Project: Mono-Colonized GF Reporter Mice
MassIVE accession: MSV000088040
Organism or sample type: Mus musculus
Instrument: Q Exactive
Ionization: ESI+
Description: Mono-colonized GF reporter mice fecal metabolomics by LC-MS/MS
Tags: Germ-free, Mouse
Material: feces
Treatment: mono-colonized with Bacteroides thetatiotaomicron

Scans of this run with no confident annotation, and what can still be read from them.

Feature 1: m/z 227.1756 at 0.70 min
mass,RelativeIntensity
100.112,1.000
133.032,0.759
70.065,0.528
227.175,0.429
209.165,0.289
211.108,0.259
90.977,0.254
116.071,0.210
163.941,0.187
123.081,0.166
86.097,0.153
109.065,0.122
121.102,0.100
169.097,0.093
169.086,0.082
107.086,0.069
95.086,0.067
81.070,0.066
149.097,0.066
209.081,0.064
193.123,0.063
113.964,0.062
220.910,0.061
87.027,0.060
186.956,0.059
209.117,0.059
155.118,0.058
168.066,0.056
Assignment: Ion formula probably C12H23N2O2+. (p = 0.69).
Peak assignments: 227.175 C12H23N2O2+ (precursor) | 209.165 C12H21N2O+ (loss of H2O) | 169.097 C8H13N2O2+ (loss of C4H10) | 155.118 C8H15N2O+ (loss of C4H8O) | 149.097 C10H13O+ (loss of C2H10N2O) | 123.081 C8H11O+ | 121.102 C9H13+ | 116.071 C5H10NO2+ | 109.065 C7H9O+ | 107.086 C8H11+ | 100.112 C6H14N+ | 95.086 C7H11+ | 86.097 C5H12N+ | 81.070 C6H9+ | 70.065 C4H8N+

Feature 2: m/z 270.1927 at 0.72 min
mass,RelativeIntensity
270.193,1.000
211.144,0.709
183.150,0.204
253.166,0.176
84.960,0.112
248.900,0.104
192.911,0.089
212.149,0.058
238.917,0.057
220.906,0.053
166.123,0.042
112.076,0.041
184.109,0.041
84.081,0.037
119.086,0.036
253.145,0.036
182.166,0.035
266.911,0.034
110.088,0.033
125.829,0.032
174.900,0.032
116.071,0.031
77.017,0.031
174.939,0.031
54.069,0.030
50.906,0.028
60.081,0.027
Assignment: Likely formula C12H23N5O2 ([M+H]+, ion C12H24N5O2+). A better scan would help confirm this. (p = 0.70).
Structure candidates for C12H23N5O2 [M+H]+, most likely first: cyclo(L-Leu-Arg), CC(C)CC1NC(=O)C(CCCNC(=N)N)NC1=O, p=0.21 | CCC(C)C1NC(=O)C(CCCNC(=N)N)NC1=O (in silico), p=0.03 | not listed, p=0.76
Peak assignments: 270.193 C12H24N5O2+ (precursor) | 253.166 C12H21N4O2+ (loss of NH3) | 211.144 C11H19N2O2+ (loss of CH5N3) | 184.109 C8H14N3O2+ (loss of C4H10N2) | 183.150 C10H19N2O+ (loss of C2H5N3O) | 182.166 C10H20N3+ (loss of C2H4N2O2) | 166.123 C10H16NO+ | 119.086 C9H11+ | 116.071 C5H10NO2+ | 112.076 C6H10NO+ | 84.081 C5H10N+

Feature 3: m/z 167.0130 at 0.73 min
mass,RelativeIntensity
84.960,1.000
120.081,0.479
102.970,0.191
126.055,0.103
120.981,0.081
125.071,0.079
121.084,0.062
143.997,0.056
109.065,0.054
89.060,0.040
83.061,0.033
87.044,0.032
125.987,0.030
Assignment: Likely calcium adduct ion: CaC5H7N2O2+. (p = 0.86)

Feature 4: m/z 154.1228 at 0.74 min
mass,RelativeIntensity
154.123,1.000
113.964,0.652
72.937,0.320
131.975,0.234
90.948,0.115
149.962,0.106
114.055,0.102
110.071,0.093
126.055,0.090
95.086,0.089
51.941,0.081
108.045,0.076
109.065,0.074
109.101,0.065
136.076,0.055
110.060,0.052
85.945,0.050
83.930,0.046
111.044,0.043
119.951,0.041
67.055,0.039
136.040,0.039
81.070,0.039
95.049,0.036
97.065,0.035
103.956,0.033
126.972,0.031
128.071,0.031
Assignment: Ion formula probably C9H16NO+. A better scan would help confirm this. Some main peaks are unassigned, so the spectrum may be mixed.

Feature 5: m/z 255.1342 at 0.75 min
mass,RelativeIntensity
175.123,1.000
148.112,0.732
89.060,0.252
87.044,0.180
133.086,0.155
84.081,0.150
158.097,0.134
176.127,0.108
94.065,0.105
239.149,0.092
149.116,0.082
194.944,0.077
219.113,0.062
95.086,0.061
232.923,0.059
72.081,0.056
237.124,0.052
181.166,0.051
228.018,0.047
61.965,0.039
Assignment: [M+H]+ of C12H18N2O4; best candidate, uncertain: pyrraline, NC(CCCCn1c(C=O)ccc1CO)C(=O)O. Class: Carboxylic acids and derivatives. (p = 0.55).
Structure candidates for C12H18N2O4 [M+H]+, most likely first: pyrraline, NC(CCCCn1c(C=O)ccc1CO)C(=O)O, p=0.55 | not listed, p=0.45
Peak assignments: 237.124 C12H17N2O3+ (loss of H2O) | 219.113 C12H15N2O2+ (loss of 2 H2O) | 175.123 C11H15N2+ (loss of CH4O4) | 158.097 C11H12N+ (loss of CH7NO4) | 148.112 C10H14N+ | 133.086 C6H13O3+ | 95.086 C7H11+ | 94.065 C6H8N+ | 89.060 C4H9O2+ | 87.044 C4H7O2+ | 84.081 C5H10N+ | 72.081 C4H10N+

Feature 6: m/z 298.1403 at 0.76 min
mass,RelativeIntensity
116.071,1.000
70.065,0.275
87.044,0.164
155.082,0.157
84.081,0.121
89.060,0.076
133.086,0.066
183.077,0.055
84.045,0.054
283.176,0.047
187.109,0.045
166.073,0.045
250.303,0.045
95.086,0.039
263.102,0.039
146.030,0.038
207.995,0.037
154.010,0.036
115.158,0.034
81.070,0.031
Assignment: Likely formula C13H19N3O5 ([M+H]+, ion C13H20N3O5+). (p = 0.83).
Structure candidates for C13H19N3O5 [M+H]+, most likely first: CC(NC(=O)C1CCC(=O)N1)C(=O)N1CCCC1C(=O)O (in silico), p=0.22 | not listed, p=0.78
Peak assignments: 187.109 C8H15N2O3+ | 183.077 C8H11N2O3+ | 155.082 C7H11N2O2+ | 133.086 C6H13O3+ | 116.071 C5H10NO2+ | 89.060 C4H9O2+ | 87.044 C4H7O2+ | 84.081 C5H10N+ | 84.045 C4H6NO+ | 70.065 C4H8N+

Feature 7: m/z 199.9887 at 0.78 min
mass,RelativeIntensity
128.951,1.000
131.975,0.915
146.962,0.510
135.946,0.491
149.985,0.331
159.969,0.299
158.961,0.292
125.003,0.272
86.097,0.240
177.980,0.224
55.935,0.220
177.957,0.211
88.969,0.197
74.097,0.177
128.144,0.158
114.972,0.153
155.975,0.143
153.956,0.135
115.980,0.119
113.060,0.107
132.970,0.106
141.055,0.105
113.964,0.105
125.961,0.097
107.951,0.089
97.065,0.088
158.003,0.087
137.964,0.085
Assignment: Reads as inorganic or metal-containing ion. (p = 0.80)

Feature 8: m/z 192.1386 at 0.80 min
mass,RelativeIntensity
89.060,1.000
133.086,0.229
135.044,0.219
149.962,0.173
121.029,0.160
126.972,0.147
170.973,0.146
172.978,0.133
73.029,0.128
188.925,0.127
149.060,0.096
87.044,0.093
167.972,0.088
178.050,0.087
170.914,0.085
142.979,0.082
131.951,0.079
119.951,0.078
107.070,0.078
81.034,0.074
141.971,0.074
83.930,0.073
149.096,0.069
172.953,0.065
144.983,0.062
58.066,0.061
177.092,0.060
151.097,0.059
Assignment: Ion formula probably C12H18NO+. A better scan would help confirm this. Some main peaks are unassigned, so the spectrum may be mixed.
